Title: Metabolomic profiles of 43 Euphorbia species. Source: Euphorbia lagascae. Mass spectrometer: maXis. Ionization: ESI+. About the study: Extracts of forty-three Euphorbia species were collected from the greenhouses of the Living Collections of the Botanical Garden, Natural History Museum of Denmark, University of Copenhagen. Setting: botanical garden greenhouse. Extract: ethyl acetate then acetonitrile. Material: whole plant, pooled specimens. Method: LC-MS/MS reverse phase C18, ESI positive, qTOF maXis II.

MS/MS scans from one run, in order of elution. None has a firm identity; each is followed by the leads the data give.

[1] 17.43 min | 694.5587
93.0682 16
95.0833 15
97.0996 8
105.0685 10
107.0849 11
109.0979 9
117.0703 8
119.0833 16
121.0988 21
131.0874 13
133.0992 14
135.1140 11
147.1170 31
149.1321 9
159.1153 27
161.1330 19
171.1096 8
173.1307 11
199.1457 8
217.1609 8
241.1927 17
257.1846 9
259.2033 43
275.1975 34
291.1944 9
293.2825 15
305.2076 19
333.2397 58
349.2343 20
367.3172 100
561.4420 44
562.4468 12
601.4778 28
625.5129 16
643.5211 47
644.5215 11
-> Small ions: 173.1307 C13H17+, 159.1153 C12H15+, 107.0849 C8H11+, 105.0685 C8H9+, 97.0996 C7H13+. No formula scored well. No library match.

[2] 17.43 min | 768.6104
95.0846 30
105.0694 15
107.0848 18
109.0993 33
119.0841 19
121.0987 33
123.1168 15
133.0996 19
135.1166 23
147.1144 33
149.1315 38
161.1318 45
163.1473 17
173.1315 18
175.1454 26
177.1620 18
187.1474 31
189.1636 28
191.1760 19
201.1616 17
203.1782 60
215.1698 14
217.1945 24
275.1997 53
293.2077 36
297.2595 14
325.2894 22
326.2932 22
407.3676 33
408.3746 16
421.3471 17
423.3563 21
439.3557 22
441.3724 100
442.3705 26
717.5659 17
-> Ion C48H82NO6+, likely [M+NH4]+ of C48H78O6; structure open.
Assigned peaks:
  m/z 95.0846 C7H11+
  m/z 105.0694 C8H9+
  m/z 107.0848 C8H11+
  m/z 119.0841 C9H11+
  m/z 123.1168 C9H15+
  m/z 163.1473 C12H19+
  m/z 173.1315 C13H17+
  m/z 177.1620 C13H21+
  m/z 187.1474 C14H19+
  m/z 201.1616 C15H21+
  m/z 203.1782 C15H23+
  m/z 217.1945 C16H25+
  m/z 275.1997 C18H27O2+
  m/z 293.2077 C18H29O3+
  m/z 326.2932 C24H38+•
  m/z 421.3471 C23H49O6+
  m/z 439.3557 C30H47O2+
  m/z 717.5659 C47H75NO4+•

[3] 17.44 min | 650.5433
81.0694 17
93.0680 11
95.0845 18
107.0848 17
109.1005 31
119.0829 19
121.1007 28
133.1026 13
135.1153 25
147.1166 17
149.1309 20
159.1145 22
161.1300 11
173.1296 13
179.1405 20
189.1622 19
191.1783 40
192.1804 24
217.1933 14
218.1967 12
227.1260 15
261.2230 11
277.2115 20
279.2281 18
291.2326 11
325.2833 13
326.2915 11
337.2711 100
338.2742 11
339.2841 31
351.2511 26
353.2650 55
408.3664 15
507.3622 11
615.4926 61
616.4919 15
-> Small ions: 109.1005 C8H13+, 107.0848 C8H11+, 95.0845 C7H11+, 81.0694 C6H9+. No formula scored well. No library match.

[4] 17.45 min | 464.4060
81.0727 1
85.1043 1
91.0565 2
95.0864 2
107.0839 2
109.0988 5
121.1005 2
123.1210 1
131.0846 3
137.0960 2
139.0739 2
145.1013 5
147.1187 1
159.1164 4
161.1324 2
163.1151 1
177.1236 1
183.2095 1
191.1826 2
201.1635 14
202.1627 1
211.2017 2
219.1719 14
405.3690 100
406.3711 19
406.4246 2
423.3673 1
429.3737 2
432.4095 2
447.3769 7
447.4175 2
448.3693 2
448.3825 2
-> Tentative formulas, best first: C29H54NO3+ 0.43. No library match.

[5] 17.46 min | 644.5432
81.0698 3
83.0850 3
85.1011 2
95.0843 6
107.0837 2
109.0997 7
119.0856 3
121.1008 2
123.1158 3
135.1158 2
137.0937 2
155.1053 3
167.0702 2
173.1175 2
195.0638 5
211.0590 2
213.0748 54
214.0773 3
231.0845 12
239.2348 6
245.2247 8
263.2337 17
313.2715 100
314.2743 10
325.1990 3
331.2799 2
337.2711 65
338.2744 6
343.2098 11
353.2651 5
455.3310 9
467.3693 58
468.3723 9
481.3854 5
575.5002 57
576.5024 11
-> Ion formula probably C37H74NO7+.
Assigned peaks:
  m/z 95.0843 C7H11+
  m/z 109.0997 C8H13+
  m/z 195.0638 C10H11O4+
  m/z 213.0748 C10H13O5+
  m/z 231.0845 C10H15O6+
  m/z 239.2348 C16H31O+
  m/z 245.2247 C18H29+
  m/z 263.2337 C18H31O+
  m/z 313.2715 C19H37O3+
  m/z 337.2711 C21H37O3+
  m/z 343.2098 C18H31O6+
  m/z 353.2651 C21H37O4+

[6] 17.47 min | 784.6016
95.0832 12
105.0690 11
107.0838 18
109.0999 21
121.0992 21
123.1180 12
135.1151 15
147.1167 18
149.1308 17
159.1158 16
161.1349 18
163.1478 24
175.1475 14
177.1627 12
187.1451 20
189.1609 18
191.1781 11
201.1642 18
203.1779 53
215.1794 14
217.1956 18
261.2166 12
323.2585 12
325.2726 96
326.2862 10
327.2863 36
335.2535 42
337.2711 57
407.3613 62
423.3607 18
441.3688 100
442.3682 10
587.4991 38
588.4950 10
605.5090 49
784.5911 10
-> Small ions: 159.1158 C12H15+, 109.0999 C8H13+, 105.0690 C8H9+. No formula scored well. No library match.

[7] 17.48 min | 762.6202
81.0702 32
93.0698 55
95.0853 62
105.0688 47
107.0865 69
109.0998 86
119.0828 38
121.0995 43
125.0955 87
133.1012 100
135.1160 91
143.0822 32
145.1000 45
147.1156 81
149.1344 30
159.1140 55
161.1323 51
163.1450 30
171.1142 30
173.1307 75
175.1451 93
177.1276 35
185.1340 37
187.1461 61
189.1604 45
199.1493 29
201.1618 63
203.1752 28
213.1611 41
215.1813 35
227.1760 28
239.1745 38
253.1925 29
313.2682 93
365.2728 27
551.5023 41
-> Small ions: 173.1307 C13H17+, 145.1000 C11H13+, 125.0955 C8H13O+, 109.0998 C8H13+, 105.0688 C8H9+, 95.0853 C7H11+, 93.0698 C7H9+. No formula scored well. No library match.

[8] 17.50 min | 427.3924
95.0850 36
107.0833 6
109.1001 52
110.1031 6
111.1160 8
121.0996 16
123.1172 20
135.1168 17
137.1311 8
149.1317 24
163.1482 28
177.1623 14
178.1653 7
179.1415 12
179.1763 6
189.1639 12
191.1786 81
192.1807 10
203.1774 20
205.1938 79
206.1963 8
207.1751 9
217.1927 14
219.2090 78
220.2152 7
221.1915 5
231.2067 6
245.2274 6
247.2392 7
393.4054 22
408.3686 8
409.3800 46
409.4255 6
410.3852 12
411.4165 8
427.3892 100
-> Ion C30H51O+, likely [M+H]+ of C30H50O; structure open.
Assigned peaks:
  m/z 95.0850 C7H11+
  m/z 109.1001 C8H13+
  m/z 111.1160 C8H15+
  m/z 137.1311 C10H17+
  m/z 177.1623 C13H21+
  m/z 179.1415 C12H19O+
  m/z 191.1786 C14H23+
  m/z 203.1774 C15H23+
  m/z 205.1938 C15H25+
  m/z 217.1927 C16H25+
  m/z 219.2090 C16H27+
  m/z 247.2392 C18H31+
  m/z 409.3800 C30H49+ (H2O lost)
  m/z 427.3892 C30H51O+ (precursor)

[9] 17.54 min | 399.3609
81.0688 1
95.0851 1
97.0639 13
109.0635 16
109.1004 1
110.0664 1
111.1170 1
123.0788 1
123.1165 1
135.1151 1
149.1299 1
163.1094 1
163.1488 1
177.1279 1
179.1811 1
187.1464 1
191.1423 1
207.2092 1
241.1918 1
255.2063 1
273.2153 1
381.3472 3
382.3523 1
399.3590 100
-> Tentatively campest-4-en-3-one, CC(C)C(C)CCC(C)C1CCC2C3CCC4=CC(=O)CCC4(C)C3CCC12C (C28H46O, [M+H]+). Class: Steroids and steroid derivatives.
Assigned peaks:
  m/z 95.0851 C7H11+
  m/z 97.0639 C6H9O+
  m/z 109.0635 C7H9O+
  m/z 109.1004 C8H13+
  m/z 123.0788 C8H11O+
  m/z 381.3472 C28H45+ (H2O lost)
  m/z 399.3590 C28H47O+ (precursor)
Structure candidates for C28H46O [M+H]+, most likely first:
  campest-4-en-3-one, CC(C)C(C)CCC(C)C1CCC2C3CCC4=CC(=O)CCC4(C)C3CCC12C 0.67
  CCC(C)CCCC(C)C1CCC2C3CCC4=CC(=O)CCC4(C)C3CCC12C 0.03
  not listed 0.30

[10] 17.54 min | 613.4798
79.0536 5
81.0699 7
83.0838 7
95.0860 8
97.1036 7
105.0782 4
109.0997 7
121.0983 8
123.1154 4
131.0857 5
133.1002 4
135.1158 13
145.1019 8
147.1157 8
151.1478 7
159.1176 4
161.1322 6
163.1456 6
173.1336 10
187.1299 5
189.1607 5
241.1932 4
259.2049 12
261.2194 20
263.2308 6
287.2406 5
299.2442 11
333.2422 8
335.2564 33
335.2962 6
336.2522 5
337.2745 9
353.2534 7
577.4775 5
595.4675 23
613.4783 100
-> Ion formula probably C39H65O5+.
Assigned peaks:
  m/z 79.0536 C6H7+
  m/z 81.0699 C6H9+
  m/z 109.0997 C8H13+
  m/z 123.1154 C9H15+
  m/z 151.1478 C11H19+
  m/z 241.1932 C18H25+
  m/z 259.2049 C18H27O+
  m/z 261.2194 C18H29O+
  m/z 335.2564 C21H35O3+
  m/z 595.4675 C39H63O4+ (H2O lost)
  m/z 613.4783 C39H65O5+ (precursor)

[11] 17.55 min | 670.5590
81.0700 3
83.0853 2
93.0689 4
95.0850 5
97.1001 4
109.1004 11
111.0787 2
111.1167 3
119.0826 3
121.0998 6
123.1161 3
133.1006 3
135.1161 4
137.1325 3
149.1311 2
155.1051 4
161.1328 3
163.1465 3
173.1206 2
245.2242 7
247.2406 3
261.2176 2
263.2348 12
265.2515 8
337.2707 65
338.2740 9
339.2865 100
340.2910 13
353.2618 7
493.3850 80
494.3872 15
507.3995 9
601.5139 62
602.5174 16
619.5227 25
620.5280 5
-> Ion C39H76NO7+, likely [M+NH4]+ of C39H72O7; structure open.

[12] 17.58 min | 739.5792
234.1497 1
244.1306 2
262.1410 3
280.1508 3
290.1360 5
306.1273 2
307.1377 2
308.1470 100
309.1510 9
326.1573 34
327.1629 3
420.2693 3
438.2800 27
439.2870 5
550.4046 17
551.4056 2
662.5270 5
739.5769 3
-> Tentative formulas, best first: C42H79N2O8+ 0.32. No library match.

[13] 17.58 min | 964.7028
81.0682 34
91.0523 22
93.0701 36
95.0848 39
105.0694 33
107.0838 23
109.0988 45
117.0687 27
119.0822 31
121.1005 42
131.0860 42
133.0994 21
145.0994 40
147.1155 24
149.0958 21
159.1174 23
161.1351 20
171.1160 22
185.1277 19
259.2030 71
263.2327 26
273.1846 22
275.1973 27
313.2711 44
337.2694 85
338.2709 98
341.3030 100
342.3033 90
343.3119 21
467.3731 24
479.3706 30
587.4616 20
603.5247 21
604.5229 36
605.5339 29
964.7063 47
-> Small ions: 171.1160 C13H15+, 149.0958 C10H13O+, 145.0994 C11H13+, 117.0687 C9H9+, 107.0838 C8H11+, 105.0694 C8H9+, 95.0848 C7H11+. No formula scored well. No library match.

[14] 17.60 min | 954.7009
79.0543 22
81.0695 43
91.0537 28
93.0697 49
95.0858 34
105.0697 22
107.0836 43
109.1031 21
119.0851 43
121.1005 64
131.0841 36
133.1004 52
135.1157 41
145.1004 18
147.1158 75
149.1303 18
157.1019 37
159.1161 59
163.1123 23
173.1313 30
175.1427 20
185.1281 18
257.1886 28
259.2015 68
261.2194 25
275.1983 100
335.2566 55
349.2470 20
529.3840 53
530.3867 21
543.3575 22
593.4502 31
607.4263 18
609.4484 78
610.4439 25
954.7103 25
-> Small ions: 173.1313 C13H17+, 159.1161 C12H15+, 145.1004 C11H13+, 131.0841 C10H11+, 119.0851 C9H11+, 105.0697 C8H9+, 93.0697 C7H9+, 91.0537 C7H7+, 81.0695 C6H9+, 79.0543 C6H7+. No formula scored well. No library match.

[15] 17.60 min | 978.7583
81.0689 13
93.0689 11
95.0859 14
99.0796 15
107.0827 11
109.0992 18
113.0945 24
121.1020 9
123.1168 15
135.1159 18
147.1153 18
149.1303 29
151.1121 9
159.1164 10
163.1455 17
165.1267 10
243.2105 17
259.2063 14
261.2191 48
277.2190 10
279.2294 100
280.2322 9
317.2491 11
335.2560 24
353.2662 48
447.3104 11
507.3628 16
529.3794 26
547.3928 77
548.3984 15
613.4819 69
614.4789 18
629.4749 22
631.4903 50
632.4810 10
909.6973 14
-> Small ions: 165.1267 C11H17O+, 159.1164 C12H15+, 123.1168 C9H15+, 93.0689 C7H9+, 81.0689 C6H9+. No formula scored well. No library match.

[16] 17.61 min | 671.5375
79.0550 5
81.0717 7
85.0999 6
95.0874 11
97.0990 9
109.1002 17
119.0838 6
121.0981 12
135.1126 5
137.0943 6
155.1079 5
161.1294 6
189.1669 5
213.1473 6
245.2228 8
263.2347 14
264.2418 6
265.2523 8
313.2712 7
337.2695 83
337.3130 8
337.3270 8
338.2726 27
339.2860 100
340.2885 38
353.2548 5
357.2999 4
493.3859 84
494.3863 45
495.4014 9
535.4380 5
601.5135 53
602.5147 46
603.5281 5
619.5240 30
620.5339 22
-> Small ions: 119.0838 C9H11+, 109.1002 C8H13+, 85.0999 C6H13+. No formula scored well. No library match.
